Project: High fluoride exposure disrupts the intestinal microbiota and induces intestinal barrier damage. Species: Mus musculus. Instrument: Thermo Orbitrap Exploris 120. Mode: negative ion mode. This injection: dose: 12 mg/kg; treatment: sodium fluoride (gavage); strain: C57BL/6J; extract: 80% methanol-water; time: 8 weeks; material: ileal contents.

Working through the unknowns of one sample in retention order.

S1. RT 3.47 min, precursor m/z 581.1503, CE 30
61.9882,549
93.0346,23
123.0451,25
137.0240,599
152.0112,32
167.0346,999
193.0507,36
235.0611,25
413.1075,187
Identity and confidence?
Ion formula probably C26H29O15-.
Assigned peaks: 413.1075 = C18H21O11- | 167.0346 = C8H7O4- | 137.0240 = C7H5O3-

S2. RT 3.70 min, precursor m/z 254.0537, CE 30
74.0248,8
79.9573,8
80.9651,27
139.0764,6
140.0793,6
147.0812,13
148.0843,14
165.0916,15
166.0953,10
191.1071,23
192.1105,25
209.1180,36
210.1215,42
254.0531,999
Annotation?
No annotation.

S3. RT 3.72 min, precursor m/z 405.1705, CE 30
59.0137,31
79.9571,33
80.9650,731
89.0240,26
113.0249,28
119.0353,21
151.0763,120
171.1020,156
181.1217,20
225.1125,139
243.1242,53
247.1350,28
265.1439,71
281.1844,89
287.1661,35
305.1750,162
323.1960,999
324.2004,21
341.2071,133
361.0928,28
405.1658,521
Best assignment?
Unassigned.

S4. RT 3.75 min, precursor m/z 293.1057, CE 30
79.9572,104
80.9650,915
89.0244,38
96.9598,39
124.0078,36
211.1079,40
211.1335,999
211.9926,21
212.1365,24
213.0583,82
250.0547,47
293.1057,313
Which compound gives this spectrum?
Ion formula probably C12H21O6S-.
Assigned peaks: 293.1057 = precursor | 213.0583 = C10H13O3S- (C2H8O3 lost) | 211.1335 = C12H19O3- (H2O3S lost) | 80.9650 = HO3S-

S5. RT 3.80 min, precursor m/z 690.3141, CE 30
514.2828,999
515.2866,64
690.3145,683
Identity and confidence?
C32H52NO13S-; most likely C32H53NO13S as [M-H]-. No structure assigned. Likely class: Steroids and steroid derivatives.
Assigned peaks: 690.3145 = precursor | 514.2828 = C26H44NO7S-
Possible structures for C32H53NO13S [M-H]- (probability): CC(CCC(=O)NCCS(=O)(=O)O)C1CCC2C3C(O)CC4CC(OC5OC(C(=O)O)C(O)C(O)C5O)CCC4(C)C3CC(O)C12C (in silico) (10%) | none of these (90%)

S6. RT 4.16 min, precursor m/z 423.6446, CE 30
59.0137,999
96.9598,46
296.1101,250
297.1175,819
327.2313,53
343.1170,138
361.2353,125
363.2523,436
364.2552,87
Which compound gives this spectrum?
Likely multiply charged ion. This ion alone may not settle the call. The spectrum may be mixed.

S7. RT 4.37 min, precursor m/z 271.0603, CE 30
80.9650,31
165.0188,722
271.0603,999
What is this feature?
[M-H]- of C15H12O5; a weak lead is BIDD:ER0071, O=C1c2c(O)cc(O)cc2OCC1c1ccc(O)cc1 or something close to it. Likely class: Isoflavonoids.
Assigned peaks: 271.0603 = precursor | 165.0188 = C8H5O4-
Possible structures for C15H12O5 [M-H]- (probability): BIDD:ER0071, O=C1c2c(O)cc(O)cc2OCC1c1ccc(O)cc1 (41%) | 8-Hydroxydihydrodaidzein, O=C1c2ccc(O)c(O)c2OCC1c1ccc(O)cc1 (10%) | 6-Hydroxydihydrodaidzein, O=C1c2cc(O)c(O)cc2OCC1c1ccc(O)cc1 (10%) | none of these (39%)

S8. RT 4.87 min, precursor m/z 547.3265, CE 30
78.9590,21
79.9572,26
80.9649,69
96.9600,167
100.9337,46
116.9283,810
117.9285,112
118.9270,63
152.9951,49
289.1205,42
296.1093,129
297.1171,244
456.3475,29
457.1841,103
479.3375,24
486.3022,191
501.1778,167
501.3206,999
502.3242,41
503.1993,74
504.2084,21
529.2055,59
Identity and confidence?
Composition C31H47O8-; not identified further.

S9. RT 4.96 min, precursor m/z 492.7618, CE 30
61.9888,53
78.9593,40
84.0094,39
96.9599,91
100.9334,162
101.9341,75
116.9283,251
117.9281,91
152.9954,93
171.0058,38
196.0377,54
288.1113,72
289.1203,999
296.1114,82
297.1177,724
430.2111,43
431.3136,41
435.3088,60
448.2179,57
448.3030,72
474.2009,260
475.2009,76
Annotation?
Likely multiply charged ion. This ion alone may not settle the call.

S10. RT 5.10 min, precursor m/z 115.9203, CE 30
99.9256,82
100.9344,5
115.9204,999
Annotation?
Likely inorganic or metal-containing ion.

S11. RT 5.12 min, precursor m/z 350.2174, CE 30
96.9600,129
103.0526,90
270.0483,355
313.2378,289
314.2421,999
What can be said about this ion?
Composition C18H34ClO4-; not identified further. What was isolated is the M+1 isotope of that ion.

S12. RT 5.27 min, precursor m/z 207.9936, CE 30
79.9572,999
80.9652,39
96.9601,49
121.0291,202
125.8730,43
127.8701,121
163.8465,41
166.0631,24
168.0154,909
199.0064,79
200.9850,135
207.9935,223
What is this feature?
Likely inorganic or metal-containing ion. A better scan would help confirm this.

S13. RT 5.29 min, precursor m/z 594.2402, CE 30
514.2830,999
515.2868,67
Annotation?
C26H44NO10S2-; most likely C26H45NO10S2 as [M-H]-. No structure assigned. Likely class: Steroids and steroid derivatives.
Assigned peaks: 514.2830 = C26H44NO7S- (SO3 lost)
Possible structures for C26H45NO10S2 [M-H]- (probability): CC(CCC(=O)NCCS(=O)(=O)O)C1CCC2C3C(OS(=O)(=O)O)CC4CC(O)CCC4(C)C3CC(O)C12C (12%) | CC(CCC(=O)NCCS(=O)(=O)O)C1CCC2C3C(OS(=O)(=O)O)C(O)C4CC(O)CCC4(C)C3CCC12C (10%) | 3-Sulfocholyltaurine, CC(CCC(=O)NCCS(=O)(=O)O)C1CCC2C3C(O)CC4CC(OS(=O)(=O)O)CCC4(C)C3CC(O)C12C (10%) | none of these (68%)

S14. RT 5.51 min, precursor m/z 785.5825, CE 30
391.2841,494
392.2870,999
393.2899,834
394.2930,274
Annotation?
Composition C48H79O8-; not identified further. What was isolated is the M+2 isotope of that ion.

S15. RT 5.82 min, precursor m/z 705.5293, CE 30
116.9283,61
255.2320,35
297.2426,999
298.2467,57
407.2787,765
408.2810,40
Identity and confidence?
Ion formula probably C42H73O8-.
Assigned peaks: 407.2787 = C24H39O5- | 297.2426 = C18H33O3-

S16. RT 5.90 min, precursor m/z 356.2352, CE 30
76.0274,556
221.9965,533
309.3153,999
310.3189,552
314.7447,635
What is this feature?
Ion formula probably C20H35ClNO2-. This ion alone may not settle the call.

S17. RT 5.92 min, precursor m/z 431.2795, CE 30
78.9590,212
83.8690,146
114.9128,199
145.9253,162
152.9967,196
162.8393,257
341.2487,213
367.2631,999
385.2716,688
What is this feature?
Composition C26H39O5-; not identified further.

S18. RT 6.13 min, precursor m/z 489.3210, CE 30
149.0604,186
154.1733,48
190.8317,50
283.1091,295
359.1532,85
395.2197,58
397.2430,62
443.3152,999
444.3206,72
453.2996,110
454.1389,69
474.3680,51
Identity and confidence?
Ion formula probably C29H45O6-.
Assigned peaks: 453.2996 = C29H41O4- (2 H2O lost) | 443.3152 = C28H43O4- (CH2O2 lost) | 149.0604 = C9H9O2-

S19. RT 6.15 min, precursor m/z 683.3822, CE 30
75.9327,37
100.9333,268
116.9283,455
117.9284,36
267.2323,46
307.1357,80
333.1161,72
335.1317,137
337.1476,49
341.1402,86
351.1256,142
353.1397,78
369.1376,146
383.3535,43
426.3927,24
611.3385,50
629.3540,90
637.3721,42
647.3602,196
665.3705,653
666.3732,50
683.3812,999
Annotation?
Mass differences fit H2O to 665.3705, 2 H2O to 647.3602.

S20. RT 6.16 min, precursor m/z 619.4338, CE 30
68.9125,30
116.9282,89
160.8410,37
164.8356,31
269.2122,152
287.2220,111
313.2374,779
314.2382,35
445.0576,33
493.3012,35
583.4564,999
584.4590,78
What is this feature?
Ion formula probably C34H64ClO7-. This ion alone may not settle the call.
Assigned peaks: 583.4564 = C34H63O7- (HCl lost) | 313.2374 = C18H33O4- | 287.2220 = C16H31O4- | 269.2122 = C16H29O3-

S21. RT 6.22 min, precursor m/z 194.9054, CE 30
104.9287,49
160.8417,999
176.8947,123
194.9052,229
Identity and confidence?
Likely inorganic or metal-containing ion.

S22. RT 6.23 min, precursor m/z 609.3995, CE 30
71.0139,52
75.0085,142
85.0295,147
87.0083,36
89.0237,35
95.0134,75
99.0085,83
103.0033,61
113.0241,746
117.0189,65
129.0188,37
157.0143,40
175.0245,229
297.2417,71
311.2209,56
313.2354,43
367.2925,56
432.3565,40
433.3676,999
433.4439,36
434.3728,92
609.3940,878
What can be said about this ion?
Mass differences fit C6H8O6 to 433.3676.
